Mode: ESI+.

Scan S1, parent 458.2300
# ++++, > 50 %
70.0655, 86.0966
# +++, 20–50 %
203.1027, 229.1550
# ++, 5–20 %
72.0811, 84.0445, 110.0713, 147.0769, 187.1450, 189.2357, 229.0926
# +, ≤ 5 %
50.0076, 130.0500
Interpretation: Low-mass fragments fit 147.0769 C5H11N2O3+, 110.0713 C5H8N3+, 86.0966 C5H12N+, 84.0445 C4H6NO+, 72.0811 C4H10N+, 70.0655 C4H8N+. Often a marker: 86.0966 (leucine or isoleucine immonium), 70.0655 (proline immonium); isomers are possible. Retention 1.5 min.

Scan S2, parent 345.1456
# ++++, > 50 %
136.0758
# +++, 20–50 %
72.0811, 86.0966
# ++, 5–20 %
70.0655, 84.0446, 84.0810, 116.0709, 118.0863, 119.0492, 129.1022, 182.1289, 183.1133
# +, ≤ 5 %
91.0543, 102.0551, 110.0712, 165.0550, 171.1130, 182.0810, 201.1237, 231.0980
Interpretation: [M+H]+ of C18H20N2O5; a weak lead is Tyr-Tyr, NC(Cc1ccc(O)cc1)C(=O)NC(Cc1ccc(O)cc1)C(=O)O or something close to it. Retention 0.7 min.
Possible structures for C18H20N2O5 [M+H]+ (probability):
- Tyr-Tyr, NC(Cc1ccc(O)cc1)C(=O)NC(Cc1ccc(O)cc1)C(=O)O (69%)
- none of these (31%)
Peak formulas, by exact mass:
- 70.0655: C4H8N+
- 72.0811: C4H10N+
- 84.0446: C4H6NO+
- 84.0810: C5H10N+
- 86.0966: C5H12N+
- 116.0709: C5H10NO2+
- 118.0863: C5H12NO2+
- 119.0492: C8H7O+
- 129.1022: C6H13N2O+
- 136.0758: C8H10NO+
- 165.0550: C9H9O3+
- 183.1133: C9H15N2O2+
- 231.0980: C9H15N2O5+

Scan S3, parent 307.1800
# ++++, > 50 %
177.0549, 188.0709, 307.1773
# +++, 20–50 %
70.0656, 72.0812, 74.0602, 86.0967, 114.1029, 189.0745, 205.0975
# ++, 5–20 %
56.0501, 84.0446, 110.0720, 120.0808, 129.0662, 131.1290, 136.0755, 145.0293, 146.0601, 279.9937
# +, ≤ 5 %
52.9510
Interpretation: Low-mass fragments fit 136.0755 C8H10NO+, 131.1290 C5H15N4+, 129.0662 C5H9N2O2+, 120.0808 C8H10N+, 114.1029 C5H12N3+, 86.0967 C5H12N+, 84.0446 C4H6NO+, 74.0602 C3H8NO+, 72.0812 C4H10N+, 70.0656 C4H8N+, 56.0501 C3H6N+. Often a marker: 86.0967 (leucine or isoleucine immonium), 70.0656 (proline immonium); isomers are possible. Retention 1.5 min.

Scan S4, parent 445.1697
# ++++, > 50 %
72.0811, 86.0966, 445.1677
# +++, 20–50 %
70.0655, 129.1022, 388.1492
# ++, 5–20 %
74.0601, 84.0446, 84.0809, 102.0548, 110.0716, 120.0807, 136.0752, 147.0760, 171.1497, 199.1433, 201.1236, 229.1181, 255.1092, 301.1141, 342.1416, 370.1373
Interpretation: Low-mass fragments fit 171.1497 C9H19N2O+, 147.0760 C5H11N2O3+, 129.1022 C6H13N2O+, 120.0807 C8H10N+, 110.0716 C5H8N3+, 102.0548 C4H8NO2+, 86.0966 C5H12N+, 84.0809 C5H10N+, 84.0446 C4H6NO+, 74.0601 C3H8NO+, 72.0811 C4H10N+, 70.0655 C4H8N+. Often a marker: 120.0807 (phenylalanine immonium), 86.0966 (leucine or isoleucine immonium), 84.0809 (lysine or pipecolate immonium); isomers are possible. Retention 2.3 min.

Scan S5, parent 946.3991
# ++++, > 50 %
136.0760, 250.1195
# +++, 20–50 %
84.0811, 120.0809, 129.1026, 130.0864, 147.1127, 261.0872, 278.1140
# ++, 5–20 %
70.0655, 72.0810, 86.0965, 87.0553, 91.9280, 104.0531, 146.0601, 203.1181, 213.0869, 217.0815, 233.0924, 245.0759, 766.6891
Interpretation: Low-mass fragments fit 147.1127 C6H15N2O2+, 136.0760 C8H10NO+, 130.0864 C6H12NO2+, 129.1026 C6H13N2O+, 120.0809 C8H10N+, 87.0553 C3H7N2O+, 86.0965 C5H12N+, 84.0811 C5H10N+, 72.0810 C4H10N+, 70.0655 C4H8N+. Often a marker: 136.0760 (tyrosine immonium), 120.0809 (phenylalanine immonium), 86.0965 (leucine or isoleucine immonium); isomers are possible. Retention 2.7 min.

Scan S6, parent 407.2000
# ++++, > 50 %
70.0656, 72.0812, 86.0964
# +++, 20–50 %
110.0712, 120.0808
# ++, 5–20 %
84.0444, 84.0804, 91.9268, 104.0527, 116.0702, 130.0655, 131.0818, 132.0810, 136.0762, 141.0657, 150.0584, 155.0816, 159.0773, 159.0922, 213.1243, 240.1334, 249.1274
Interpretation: Low-mass fragments fit 159.0922 C10H11N2+, 155.0816 C7H11N2O2+, 141.0657 C6H9N2O2+, 136.0762 C8H10NO+, 132.0810 C9H10N+, 131.0818 C5H11N2O2+, 130.0655 C9H8N+, 120.0808 C8H10N+, 116.0702 C5H10NO2+, 110.0712 C5H8N3+, 86.0964 C5H12N+, 84.0804 C5H10N+, 84.0444 C4H6NO+, 72.0812 C4H10N+, 70.0656 C4H8N+. Often a marker: 120.0808 (phenylalanine immonium), 110.0712 (histidine immonium), 86.0964 (leucine or isoleucine immonium); isomers are possible. Candidate ion formulas, none certain: C21H31N2O4S+ 0.28. Retention 0.9 min.

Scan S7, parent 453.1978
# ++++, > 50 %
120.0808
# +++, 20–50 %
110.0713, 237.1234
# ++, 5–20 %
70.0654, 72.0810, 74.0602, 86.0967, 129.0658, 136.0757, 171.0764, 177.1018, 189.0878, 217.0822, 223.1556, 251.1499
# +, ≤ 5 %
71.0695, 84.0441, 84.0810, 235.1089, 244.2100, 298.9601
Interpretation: Ion formula probably C20H29N4O8+. Retention 1.2 min.
Peak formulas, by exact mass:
- 70.0654: C4H8N+
- 72.0810: C4H10N+
- 74.0602: C3H8NO+
- 86.0967: C5H12N+
- 110.0713: C5H8N3+
- 120.0808: C8H10N+
- 129.0658: C5H9N2O2+
- 136.0757: C8H10NO+
- 171.0764: C7H11N2O3+
- 177.1018: C10H13N2O+
- 189.0878: C7H13N2O4+
- 217.0822: C8H13N2O5+
- 223.1556: C11H19N4O+
- 235.1089: C12H15N2O3+
- 237.1234: C12H17N2O3+

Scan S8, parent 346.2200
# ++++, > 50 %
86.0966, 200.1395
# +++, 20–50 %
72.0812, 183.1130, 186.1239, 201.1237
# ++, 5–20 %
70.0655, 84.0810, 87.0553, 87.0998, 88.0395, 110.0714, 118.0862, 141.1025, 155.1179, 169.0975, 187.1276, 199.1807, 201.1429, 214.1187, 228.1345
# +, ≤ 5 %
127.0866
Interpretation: Low-mass fragments fit 169.0975 C8H13N2O2+, 155.1179 C8H15N2O+, 141.1025 C7H13N2O+, 118.0862 C5H12NO2+, 110.0714 C5H8N3+, 88.0395 C3H6NO2+, 87.0553 C3H7N2O+, 86.0966 C5H12N+, 84.0810 C5H10N+, 72.0812 C4H10N+, 70.0655 C4H8N+. Often a marker: 86.0966 (leucine or isoleucine immonium); isomers are possible. Retention 1.9 min.

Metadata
Organism or sample type: Mus musculus
Acquired on: Q Exactive
Extract: methanol-water (1:1)
Method: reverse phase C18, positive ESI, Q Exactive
Data set: ABX 3D Mouse Plates 1-16
